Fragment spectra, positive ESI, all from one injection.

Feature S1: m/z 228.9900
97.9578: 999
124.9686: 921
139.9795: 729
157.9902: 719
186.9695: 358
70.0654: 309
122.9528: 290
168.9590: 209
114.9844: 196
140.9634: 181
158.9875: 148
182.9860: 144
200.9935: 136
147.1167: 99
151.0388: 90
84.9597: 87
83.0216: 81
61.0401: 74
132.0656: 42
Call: Unknown. It comes off at 16 s.

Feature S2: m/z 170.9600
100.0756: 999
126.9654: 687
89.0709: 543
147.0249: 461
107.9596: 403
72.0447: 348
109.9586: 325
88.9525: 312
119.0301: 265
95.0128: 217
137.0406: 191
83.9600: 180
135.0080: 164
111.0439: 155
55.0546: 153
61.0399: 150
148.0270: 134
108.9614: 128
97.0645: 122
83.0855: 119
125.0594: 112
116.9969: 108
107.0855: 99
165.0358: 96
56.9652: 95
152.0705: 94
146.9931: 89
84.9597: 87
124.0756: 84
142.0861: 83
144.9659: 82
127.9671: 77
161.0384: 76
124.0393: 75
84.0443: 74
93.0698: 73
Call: No annotation. It comes off at 17 s.

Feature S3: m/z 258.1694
258.1692: 999 <C13H24NO4+ precursor>
58.0656: 926 <C3H8N+>
123.1168: 342 <C9H15+>
61.0399: 185
184.0517: 180
81.0698: 113 <C6H9+>
177.0284: 79
172.9811: 73
154.9705: 70
247.8900: 62
198.9965: 60
234.9891: 58
243.8108: 54
114.8606: 51
175.8296: 46
119.0685: 46
116.9973: 45
Call: Ion formula probably C13H24NO4+. Another ion of the same compound would help confirm this. It comes off at 40 s.

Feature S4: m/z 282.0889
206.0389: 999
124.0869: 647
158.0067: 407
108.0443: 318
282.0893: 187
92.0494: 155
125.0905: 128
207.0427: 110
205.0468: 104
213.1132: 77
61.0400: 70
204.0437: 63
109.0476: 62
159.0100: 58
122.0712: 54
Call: Low-mass fragments fit 124.0869 C6H10N3+, 122.0712 C6H8N3+, 108.0443 C6H6NO+, 92.0494 C6H6N+. It comes off at 135 s.

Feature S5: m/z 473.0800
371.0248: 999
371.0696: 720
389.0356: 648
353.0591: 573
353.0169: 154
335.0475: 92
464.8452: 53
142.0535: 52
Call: Formula candidates: C14H22N2O14P+, score 0.13. It comes off at 135 s.

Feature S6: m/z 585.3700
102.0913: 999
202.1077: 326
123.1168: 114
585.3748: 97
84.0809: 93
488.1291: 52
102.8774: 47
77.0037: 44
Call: Low-mass fragments fit 123.1168 C9H15+, 102.0913 C5H12NO+, 84.0809 C5H10N+. It comes off at 138 s.

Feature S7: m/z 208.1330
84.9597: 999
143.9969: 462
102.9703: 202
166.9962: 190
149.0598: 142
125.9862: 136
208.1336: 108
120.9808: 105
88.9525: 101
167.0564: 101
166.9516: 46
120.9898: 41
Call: The ion is C12H18NO2+. A better scan would help confirm this. Some main peaks are unassigned, so the spectrum may be mixed. It comes off at 149 s.

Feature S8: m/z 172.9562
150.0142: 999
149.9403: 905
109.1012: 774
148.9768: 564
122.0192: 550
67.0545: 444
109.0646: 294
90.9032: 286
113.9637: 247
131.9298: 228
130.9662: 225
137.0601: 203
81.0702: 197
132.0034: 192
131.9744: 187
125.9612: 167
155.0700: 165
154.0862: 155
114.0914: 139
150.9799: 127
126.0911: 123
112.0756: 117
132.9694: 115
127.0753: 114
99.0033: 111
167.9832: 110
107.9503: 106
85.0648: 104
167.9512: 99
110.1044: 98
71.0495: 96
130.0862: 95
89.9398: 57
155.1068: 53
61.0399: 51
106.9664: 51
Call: Not annotated. It comes off at 152 s.

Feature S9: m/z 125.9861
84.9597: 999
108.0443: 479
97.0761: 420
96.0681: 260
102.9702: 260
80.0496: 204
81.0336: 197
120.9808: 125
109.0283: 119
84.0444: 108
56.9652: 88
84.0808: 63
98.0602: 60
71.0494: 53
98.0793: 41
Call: No annotation. It comes off at 166 s.

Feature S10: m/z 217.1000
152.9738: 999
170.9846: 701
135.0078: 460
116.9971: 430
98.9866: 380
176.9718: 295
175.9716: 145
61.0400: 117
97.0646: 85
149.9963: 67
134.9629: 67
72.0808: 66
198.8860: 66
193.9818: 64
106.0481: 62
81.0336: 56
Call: Low-mass fragments fit 81.0336 C5H5O+, 72.0808 C4H10N+. It comes off at 167 s.

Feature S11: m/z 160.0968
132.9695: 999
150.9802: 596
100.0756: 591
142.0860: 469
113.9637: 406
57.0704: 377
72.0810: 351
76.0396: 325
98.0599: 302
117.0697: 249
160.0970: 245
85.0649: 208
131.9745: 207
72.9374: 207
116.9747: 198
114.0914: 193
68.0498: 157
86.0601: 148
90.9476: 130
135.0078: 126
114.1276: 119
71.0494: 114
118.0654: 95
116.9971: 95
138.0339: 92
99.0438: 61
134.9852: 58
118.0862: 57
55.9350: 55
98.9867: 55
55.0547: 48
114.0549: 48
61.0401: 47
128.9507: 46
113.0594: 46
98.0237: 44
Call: Ion C7H14NO3+, likely [M+H]+ of C7H13NO3; structure open. It comes off at 202 s.

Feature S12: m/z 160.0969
132.9695: 999
100.0758: 736 <C5H10NO+>
142.0863: 555 <C7H12NO2+>
150.9801: 545
57.0704: 524 <C4H9+>
76.0396: 421 <C2H6NO2+>
113.9638: 405
72.0811: 400 <C4H10N+>
117.0700: 369
160.0972: 331 <C7H14NO3+ precursor>
98.0601: 303 <C5H8NO+>
85.0649: 298 <C5H9O+>
131.9743: 272
114.0914: 252 <C6H12NO+>
116.9742: 205
86.0602: 198 <C4H8NO+>
90.9477: 195
72.9373: 176
68.0498: 163 <C4H6N+>
138.0339: 161
118.0863: 150 <C5H12NO2+>
135.0078: 130
116.9971: 117
71.0494: 108 <C4H7O+>
114.1277: 70
99.0440: 67 <C5H7O2+>
70.0656: 65 <C4H8N+>
134.9853: 58
118.0654: 55
113.0597: 50 <C6H9O2+>
108.9580: 47
61.0401: 47
98.0236: 44 <C4H4NO2+>
Call: Ion C7H14NO3+, likely [M+H]+ of C7H13NO3; structure open. It comes off at 233 s.
Chance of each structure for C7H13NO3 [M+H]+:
8% Gly-C5:0, CCCCC(=O)NCC(=O)O
4% Isovalerylglycine, CC(C)CC(=O)NCC(=O)O
3% 2-methylbutyrylglycine, CCC(C)C(=O)NCC(=O)O
85% something else

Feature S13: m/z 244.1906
226.2164: 999
226.1809: 804 <C13H24NO2+>
180.1746: 260 <C12H22N+>
100.0757: 181 <C5H10NO+>
163.1483: 132 <C12H19+>
83.0218: 107
86.0602: 106 <C4H8NO+>
163.0027: 94
121.1011: 84 <C9H13+>
83.0858: 69 <C6H11+>
81.0699: 62 <C6H9+>
95.0857: 56 <C7H11+>
97.1013: 53 <C7H13+>
Call: Ion C13H26NO3+, likely [M+H]+ of C13H25NO3; structure open. It comes off at 261 s.
Chance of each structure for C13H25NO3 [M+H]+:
9% 13-amino-13-oxotridecanoic acid, NC(=O)CCCCCCCCCCCC(=O)O (in silico)
5% N-Undecanoylglycine, CCCCCCCCCCC(=O)NCC(=O)O
86% something else

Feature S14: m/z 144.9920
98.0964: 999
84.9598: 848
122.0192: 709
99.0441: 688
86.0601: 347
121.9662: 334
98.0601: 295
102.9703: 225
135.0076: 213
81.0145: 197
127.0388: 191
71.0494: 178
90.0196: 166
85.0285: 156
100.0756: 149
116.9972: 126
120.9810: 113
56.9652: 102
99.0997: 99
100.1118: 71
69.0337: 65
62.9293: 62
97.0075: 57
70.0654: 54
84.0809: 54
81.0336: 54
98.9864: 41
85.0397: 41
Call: Neutral losses: CO to 116.9972. It comes off at 297 s.

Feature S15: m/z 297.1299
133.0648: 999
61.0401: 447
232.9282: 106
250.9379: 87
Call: Not annotated. It comes off at 309 s.

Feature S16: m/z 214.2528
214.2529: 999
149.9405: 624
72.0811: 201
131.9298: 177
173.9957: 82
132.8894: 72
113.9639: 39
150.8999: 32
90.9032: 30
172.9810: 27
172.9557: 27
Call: Ion formula probably C14H32N+. It comes off at 313 s.

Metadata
Instrument: Q Exactive
Method: C18 RP-UHPLC positive mode, Q Exactive
Run type: blank
Study: SEED Grants - - Urine
Tags: GNPS, Urine, SEED Grants, Metabolomics
